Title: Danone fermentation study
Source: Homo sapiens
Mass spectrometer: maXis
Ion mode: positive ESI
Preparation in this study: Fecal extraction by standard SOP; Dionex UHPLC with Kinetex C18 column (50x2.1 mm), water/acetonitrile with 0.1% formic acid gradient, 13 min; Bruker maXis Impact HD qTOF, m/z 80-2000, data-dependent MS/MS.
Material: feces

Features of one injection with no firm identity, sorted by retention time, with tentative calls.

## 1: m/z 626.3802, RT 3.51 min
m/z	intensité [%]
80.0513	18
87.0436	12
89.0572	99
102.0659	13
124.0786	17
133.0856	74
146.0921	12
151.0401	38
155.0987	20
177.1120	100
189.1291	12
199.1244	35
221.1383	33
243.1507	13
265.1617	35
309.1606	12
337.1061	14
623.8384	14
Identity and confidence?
Small ions: 146.0921 C5H12N3O2+, 102.0659 C3H8N3O+, 87.0436 C4H7O2+.

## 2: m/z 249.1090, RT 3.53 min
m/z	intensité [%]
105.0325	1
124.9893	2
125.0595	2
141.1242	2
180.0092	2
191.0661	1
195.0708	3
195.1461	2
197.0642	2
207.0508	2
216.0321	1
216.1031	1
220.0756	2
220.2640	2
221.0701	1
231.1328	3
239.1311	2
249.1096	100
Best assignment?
Best ion formula, uncertain: C12H18NaO4+. This scan alone may not settle the call.

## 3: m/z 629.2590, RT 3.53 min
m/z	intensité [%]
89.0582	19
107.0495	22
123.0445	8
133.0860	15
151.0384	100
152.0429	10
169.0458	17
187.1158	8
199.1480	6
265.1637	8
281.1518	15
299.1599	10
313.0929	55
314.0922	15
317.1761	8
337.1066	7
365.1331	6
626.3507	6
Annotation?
Small ions: 133.0860 C6H13O3+, 123.0445 C7H7O2+, 107.0495 C7H7O+.

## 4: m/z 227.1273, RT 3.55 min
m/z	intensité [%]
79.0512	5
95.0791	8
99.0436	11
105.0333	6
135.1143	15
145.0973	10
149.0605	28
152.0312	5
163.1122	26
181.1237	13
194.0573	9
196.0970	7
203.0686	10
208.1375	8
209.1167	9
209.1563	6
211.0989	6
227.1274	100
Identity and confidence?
Best ion formula, uncertain: C12H19O4+.

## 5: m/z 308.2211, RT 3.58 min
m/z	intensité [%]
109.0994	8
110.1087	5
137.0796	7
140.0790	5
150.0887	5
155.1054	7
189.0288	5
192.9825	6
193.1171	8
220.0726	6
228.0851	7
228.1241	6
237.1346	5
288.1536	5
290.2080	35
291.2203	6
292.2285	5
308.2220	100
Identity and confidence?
The ion is C18H30NO3+. This scan alone may not settle the call.

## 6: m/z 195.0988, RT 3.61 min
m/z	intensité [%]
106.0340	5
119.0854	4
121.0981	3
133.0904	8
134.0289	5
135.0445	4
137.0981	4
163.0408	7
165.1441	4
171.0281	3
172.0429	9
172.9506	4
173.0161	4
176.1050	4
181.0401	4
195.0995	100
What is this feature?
Best ion formula, uncertain: C9H16NaO3+. This scan alone may not settle the call.

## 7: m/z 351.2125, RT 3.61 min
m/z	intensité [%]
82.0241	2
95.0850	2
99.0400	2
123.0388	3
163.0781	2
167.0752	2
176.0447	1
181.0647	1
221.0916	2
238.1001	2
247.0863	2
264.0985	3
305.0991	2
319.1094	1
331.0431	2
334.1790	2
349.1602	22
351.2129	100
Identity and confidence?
Best ion formula, uncertain: C18H32NaO5+. This scan alone may not settle the call.

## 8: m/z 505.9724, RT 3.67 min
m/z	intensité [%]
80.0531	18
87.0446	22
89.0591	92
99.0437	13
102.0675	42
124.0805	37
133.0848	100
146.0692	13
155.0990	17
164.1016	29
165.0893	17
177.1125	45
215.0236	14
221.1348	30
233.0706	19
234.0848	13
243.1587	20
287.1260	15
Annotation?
Small ions: 89.0591 C4H9O2+, 87.0446 C4H7O2+.

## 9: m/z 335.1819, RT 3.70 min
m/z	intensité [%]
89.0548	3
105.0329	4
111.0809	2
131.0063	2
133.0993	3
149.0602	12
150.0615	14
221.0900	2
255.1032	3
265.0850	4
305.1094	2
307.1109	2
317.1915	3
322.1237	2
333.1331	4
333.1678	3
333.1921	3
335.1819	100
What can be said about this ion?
Best ion formula, uncertain: C17H28NaO5+. Another ion of the same compound would help confirm this.

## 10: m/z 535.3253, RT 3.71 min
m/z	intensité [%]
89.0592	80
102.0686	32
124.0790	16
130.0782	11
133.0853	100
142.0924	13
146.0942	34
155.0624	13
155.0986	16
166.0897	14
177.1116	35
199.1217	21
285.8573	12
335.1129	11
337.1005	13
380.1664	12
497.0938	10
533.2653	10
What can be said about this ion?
Small ions: 89.0592 C4H9O2+.

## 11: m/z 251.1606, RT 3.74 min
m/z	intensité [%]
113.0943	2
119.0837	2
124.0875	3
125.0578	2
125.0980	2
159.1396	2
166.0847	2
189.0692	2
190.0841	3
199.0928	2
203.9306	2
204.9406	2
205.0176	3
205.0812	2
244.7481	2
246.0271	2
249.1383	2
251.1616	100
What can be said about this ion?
Best ion formula, uncertain: C13H24NaO3+. This scan alone may not settle the call.

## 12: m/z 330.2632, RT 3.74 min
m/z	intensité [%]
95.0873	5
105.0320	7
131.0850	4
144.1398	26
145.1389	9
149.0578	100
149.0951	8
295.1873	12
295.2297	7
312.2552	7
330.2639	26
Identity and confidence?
Best ion formula, uncertain: C18H36NO4+. Some main peaks are unassigned, so the spectrum may be mixed.

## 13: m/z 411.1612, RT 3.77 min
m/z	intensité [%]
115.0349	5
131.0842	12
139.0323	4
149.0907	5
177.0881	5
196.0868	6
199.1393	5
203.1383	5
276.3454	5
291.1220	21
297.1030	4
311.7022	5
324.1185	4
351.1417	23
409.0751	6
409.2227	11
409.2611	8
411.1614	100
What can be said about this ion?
Best ion formula, uncertain: C18H28NaO9+. This scan alone may not settle the call.

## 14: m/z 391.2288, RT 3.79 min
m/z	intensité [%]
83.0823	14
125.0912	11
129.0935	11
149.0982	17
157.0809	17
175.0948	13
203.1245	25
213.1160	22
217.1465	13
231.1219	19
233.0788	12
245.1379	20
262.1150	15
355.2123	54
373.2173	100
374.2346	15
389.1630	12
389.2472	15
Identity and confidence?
Best ion formula, uncertain: C20H33F2O5+. This scan alone may not settle the call.

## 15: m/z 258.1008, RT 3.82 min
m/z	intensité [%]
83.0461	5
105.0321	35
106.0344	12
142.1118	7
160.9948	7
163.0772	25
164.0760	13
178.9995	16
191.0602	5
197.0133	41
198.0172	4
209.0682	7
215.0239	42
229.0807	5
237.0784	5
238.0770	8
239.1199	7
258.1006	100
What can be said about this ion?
Likely calcium adduct ion: CaC10H20NO4+. Confidence 0.52.

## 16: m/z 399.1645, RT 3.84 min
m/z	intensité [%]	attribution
89.0576	8
99.0412	6
105.0315	7
149.0587	100	C9H9O2+
150.0624	5
151.0735	6
189.0752	11	C8H13O5+
193.0806	11
233.1023	17	C10H17O6+
293.1017	7	C15H17O6+
350.1737	4
Identity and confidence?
Best ion formula, uncertain: C19H27O9+. This scan alone may not settle the call. Confidence 0.81.

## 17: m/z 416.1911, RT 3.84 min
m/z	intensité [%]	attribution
82.0265	5
89.0613	11
105.0325	12	C7H5O+
145.0499	5
149.0581	100	C7H7N3O+•
150.0627	11
170.0757	5
181.0547	8
181.1187	4	C6H17N2O4+
189.0737	10
193.0838	5
204.1785	4
211.0990	9
233.0930	11	C12H13N2O3+
293.1028	23	C18H15NO3+•
294.1022	9
379.2456	4
399.1597	8
Which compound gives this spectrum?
Best ion formula, uncertain: C20H26N5O5+. This scan alone may not settle the call. Confidence 0.82.

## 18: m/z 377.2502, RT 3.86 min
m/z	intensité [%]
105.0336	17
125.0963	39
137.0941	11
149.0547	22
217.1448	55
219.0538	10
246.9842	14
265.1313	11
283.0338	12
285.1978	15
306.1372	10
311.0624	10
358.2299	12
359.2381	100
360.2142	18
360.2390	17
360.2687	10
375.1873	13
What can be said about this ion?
Precursor loses H2O to 359.2381. Small ions: 125.0963 C8H13O+.

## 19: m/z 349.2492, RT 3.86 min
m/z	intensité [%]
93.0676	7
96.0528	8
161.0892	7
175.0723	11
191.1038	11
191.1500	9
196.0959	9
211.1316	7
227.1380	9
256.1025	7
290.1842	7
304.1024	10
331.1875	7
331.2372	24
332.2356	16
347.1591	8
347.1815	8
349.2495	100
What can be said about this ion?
Best ion formula, uncertain: C20H33N2O3+.

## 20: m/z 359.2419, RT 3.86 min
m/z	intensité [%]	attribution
105.0339	13	C7H5O+
125.0919	8
163.0746	100	C10H11O2+
164.0755	10
165.0913	6	C10H13O2+
169.0845	6
181.0916	6
185.1294	7
195.1543	6
226.8686	7
230.0663	6
239.0575	5
290.1135	6
295.1736	8
323.0874	6
327.1005	5
357.1926	6
359.2411	16	precursor
Identity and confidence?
Best ion formula, uncertain: C19H35O6+. Another ion of the same compound would help confirm this. Confidence 0.53.

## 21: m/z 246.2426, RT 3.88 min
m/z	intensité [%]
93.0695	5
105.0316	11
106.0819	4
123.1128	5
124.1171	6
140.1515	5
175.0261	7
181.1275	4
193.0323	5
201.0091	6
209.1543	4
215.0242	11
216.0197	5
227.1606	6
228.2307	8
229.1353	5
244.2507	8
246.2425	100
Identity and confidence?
Best ion formula, uncertain: C14H32NO2+.

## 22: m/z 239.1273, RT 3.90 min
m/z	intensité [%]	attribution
105.0323	38
163.0745	100	C10H11O2+ (C3H8O2 lost)
164.0781	10
What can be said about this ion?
Ion C13H19O4+, likely [M+H]+ of C13H18O4; structure open. This scan alone may not settle the call. Confidence 0.93.
Possible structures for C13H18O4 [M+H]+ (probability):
- 17% 1-(2-hydroxypropoxy)propan-2-yl benzoate, CC(O)COCC(C)OC(=O)c1ccccc1
- 8% 1-(1-hydroxypropan-2-yloxy)propan-2-yl benzoate, CC(CO)OCC(C)OC(=O)c1ccccc1
- 8% 2-(2-hydroxypropoxy)propyl benzoate, CC(O)COC(C)COC(=O)c1ccccc1
- 5% 3-(3-hydroxypropoxy)propyl benzoate, O=C(OCCCOCCCO)c1ccccc1
- 4% 2-(1-hydroxypropan-2-yloxy)propyl benzoate, CC(CO)OC(C)COC(=O)c1ccccc1
- 58% not listed

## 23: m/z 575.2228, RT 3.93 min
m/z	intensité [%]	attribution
261.1099	39	C13H18NaO4+
262.1123	6
337.1045	100	C18H18NaO5+
338.1075	16
What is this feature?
Best ion formula, uncertain: C31H36NaO9+. Confidence 0.60.

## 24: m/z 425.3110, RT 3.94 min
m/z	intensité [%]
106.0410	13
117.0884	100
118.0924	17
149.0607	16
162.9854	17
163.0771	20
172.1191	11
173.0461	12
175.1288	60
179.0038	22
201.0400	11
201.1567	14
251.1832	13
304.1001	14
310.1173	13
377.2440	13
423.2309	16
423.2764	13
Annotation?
Best ion formula, uncertain: C21H45O8+. Some main peaks are unassigned, so the spectrum may be mixed.

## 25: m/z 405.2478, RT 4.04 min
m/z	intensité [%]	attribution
83.0854	10	C6H11+
97.1005	18	C7H13+
107.0855	7	C8H11+
125.0944	38
143.1065	8	C8H15O2+
171.1023	25	C9H15O3+
189.1125	29	C9H17O4+
190.1163	5
217.1436	32	C11H21O4+
218.1494	11
227.1277	34	C12H19O4+
228.1429	6
245.1372	33	C12H21O5+
246.1422	8
314.2014	5
369.2282	22	C20H33O6+ (2 H2O lost)
387.2368	100	C20H35O7+ (H2O lost)
388.2389	20
What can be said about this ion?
Best ion formula, uncertain: C20H37O8+.
